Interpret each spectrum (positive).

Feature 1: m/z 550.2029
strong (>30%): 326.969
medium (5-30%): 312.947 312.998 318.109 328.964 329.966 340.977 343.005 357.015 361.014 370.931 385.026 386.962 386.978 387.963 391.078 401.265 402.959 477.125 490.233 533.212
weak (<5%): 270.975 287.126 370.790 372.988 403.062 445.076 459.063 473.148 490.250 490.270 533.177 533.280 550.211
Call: No annotation. RT 3.5 min.

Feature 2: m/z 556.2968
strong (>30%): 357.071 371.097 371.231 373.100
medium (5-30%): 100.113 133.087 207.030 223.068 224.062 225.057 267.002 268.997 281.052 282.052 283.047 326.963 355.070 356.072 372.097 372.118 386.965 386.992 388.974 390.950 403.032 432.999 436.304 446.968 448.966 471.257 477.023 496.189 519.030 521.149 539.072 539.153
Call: Low-mass fragments fit 133.087 C6H13O3+, 100.113 C6H14N+. RT 3.1 min.

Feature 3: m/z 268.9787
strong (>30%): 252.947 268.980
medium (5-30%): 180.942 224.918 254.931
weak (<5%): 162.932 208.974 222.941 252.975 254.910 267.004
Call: Likely inorganic or metal-containing ion. Estimated probability 0.80. RT 3.4 min.

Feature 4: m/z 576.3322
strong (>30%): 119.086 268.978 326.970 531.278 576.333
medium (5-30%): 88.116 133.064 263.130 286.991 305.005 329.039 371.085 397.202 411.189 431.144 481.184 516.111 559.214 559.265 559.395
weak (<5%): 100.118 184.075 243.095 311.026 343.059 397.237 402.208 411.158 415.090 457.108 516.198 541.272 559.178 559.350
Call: Losses from the precursor: C2H7N to 531.278. Low-mass fragments fit 119.086 C9H11+. RT 3.1 min.

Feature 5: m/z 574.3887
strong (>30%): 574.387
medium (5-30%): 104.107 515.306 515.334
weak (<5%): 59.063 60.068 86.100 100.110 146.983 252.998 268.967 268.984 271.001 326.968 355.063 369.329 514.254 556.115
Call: Ion formula probably C28H58NNaO7P+. A better scan would help confirm this. RT 3.4 min.

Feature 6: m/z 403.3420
strong (>30%): 385.332 [C23H45O4+ (H2O lost)] 403.347 [C23H47O5+ (precursor)]
medium (5-30%): 268.974 326.967 328.958 386.929
weak (<5%): 57.076 81.069 83.056 97.105 101.061 197.075 236.101 250.967 252.943 266.998 267.260 270.978 314.939 320.174 326.983 328.970 329.234 384.952 385.366 386.344 386.947
Call: Ion formula probably C23H47O5+. Estimated probability 0.52. RT 3.4 min.
Chance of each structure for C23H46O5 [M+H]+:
0.23 [2-hydroxy-3-(2-hydroxyethoxy)propyl] octadecanoate, CCCCCCCCCCCCCCCCCC(=O)OCC(O)COCCO
0.05 1,3-bis(1-hydroxydecoxy)propan-2-one, CCCCCCCCCC(O)OCC(=O)COC(O)CCCCCCCCC
0.04 1,3-dihydroxy-2,2-bis(hydroxymethyl)henicosan-4-one, CCCCCCCCCCCCCCCCCC(=O)C(O)C(CO)(CO)CO
0.68 none of these

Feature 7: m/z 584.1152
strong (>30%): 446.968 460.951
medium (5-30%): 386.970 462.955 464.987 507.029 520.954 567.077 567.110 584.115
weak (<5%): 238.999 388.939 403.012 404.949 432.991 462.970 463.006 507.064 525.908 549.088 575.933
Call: Likely inorganic or metal-containing ion. Estimated probability 0.80. RT 3.1 min.

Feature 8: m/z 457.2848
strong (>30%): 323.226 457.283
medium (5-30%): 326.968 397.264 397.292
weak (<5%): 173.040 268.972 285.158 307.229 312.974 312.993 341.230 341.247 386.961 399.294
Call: Ranked ion formulas (unconfirmed): C30H37N2O2+ 0.15. Losses from the precursor: C2H4O2 to 397.264. RT 3.5 min.

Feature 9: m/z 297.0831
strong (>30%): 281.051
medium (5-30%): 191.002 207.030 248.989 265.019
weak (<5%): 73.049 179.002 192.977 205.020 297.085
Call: Likely siloxane background ion. Estimated probability 0.95. RT 3.4 min.

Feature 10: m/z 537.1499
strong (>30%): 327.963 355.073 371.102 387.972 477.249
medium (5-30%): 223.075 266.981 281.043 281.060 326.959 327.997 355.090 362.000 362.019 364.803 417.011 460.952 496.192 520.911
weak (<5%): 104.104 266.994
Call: Likely siloxane background ion. A better scan would help confirm this. Estimated probability 0.93. RT 3.1 min.

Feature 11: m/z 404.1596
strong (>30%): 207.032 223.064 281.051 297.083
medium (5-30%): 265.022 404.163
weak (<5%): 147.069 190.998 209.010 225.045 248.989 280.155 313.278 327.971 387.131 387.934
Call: Likely siloxane background ion. Estimated probability 0.95. RT 3.3 min.

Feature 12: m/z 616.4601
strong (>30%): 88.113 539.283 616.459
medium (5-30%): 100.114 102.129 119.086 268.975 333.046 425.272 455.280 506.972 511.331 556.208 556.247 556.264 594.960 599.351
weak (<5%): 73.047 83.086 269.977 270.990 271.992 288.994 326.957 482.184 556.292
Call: Low-mass fragments fit 119.086 C9H11+, 102.129 C6H16N+, 88.113 C5H14N+, 83.086 C6H11+. RT 3.4 min.

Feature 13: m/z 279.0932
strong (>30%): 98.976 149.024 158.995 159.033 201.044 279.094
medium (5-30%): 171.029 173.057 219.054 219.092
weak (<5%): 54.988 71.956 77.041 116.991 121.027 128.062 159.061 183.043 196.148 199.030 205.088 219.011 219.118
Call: Composition C18H16OP+; not identified further. Much of the strong signal is not assigned to this ion. RT 3.1 min.

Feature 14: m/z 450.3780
strong (>30%): 341.307 [C21H41O3+] 415.345 [C24H47O5+ (H2O + NH3 lost)] 450.375
medium (5-30%): 59.065 223.067 268.973 314.982 326.965 328.956 357.056 367.190 368.283 373.111 390.254 415.038 433.358
weak (<5%): 60.082 75.044 84.084 95.082 104.996 123.118 131.083 267.271 269.004 270.999 285.281 312.988 313.038 316.230 326.992 371.023 390.266 415.056 415.374 433.107
Call: Ion formula probably C24H52NO6+. Likely class: Glycerolipids. Estimated probability 0.59. RT 3.1 min.
Chance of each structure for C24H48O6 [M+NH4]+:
0.40 3-(2,3-Dihydroxypropoxy)-2-hydroxypropyl stearate, CCCCCCCCCCCCCCCCCC(=O)OCC(O)COCC(O)CO
0.60 none of these

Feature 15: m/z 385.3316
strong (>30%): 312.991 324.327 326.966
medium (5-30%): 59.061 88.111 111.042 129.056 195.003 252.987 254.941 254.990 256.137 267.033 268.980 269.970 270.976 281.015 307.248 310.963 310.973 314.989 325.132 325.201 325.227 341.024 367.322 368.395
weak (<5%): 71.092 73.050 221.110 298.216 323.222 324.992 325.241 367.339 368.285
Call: Losses from the precursor: H2O to 367.322. Low-mass fragments fit 129.056 C6H9O3+, 59.061 C2H7N2+. RT 3.2 min.

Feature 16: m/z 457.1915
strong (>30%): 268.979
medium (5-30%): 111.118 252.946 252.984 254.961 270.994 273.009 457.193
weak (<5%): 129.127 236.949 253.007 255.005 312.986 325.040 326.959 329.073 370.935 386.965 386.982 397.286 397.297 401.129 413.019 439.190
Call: Ranked ion formulas (unconfirmed): C23H29N4O4S+ 0.11. Low-mass fragments fit 111.118 C8H15+. RT 3.1 min.

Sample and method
Run type: pooled QC
Project: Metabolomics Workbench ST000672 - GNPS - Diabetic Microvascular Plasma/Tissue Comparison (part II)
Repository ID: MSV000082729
